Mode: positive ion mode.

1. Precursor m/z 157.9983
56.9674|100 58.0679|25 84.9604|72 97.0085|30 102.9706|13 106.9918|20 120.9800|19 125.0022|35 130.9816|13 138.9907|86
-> Likely calcium adduct ion: CaC6H7ONa+. Elutes at 0.5 min.

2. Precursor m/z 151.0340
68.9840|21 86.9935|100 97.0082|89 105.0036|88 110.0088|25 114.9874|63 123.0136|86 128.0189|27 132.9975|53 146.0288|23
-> Likely magnesium adduct ion: MgC5H7N2O2+. This scan alone may not settle the call. Elutes at 0.6 min.

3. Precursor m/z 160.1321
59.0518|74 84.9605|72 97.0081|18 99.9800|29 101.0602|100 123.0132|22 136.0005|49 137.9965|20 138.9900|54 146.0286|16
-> Ion formula C8H18NO2+; adduct and structure open. Much of the strong signal is not assigned to this ion. Elutes at 0.9 min.

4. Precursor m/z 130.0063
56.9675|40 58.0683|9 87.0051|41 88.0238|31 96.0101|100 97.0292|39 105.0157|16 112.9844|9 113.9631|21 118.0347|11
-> Unknown. Elutes at 1.0 min.

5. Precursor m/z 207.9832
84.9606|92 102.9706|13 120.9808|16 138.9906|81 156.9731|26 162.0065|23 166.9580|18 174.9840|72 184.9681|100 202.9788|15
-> Likely inorganic or metal-containing ion. Elutes at 4.0 min.

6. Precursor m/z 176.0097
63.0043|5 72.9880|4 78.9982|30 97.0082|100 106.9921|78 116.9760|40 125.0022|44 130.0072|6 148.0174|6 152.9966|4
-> Formula candidates: C5H7NO4P+ 0.26. Elutes at 5.1 min.

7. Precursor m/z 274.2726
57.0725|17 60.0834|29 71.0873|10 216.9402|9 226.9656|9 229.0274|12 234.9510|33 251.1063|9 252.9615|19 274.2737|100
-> Tentative composition C16H36NO2+. Elutes at 7.3 min.

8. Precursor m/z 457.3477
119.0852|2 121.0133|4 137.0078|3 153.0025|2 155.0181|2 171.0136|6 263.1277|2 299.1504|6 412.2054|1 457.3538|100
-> Low-mass fragments fit 119.0852 C9H11+. Elutes at 9.8 min.

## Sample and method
Sample origin: Taonia atomaria
Acquired on: LCMS-qTOF
Preparation in this study: Algal surface extracted for 5 s in methanol; analysed by LC-qTOF mass spectrometry.
Extract: methanol, 5 s surface dip
Material: algal surface extract
Project: Taonia atomaria EMPREINTES project
Keywords: Seaweed Surface Metabolomics
MassIVE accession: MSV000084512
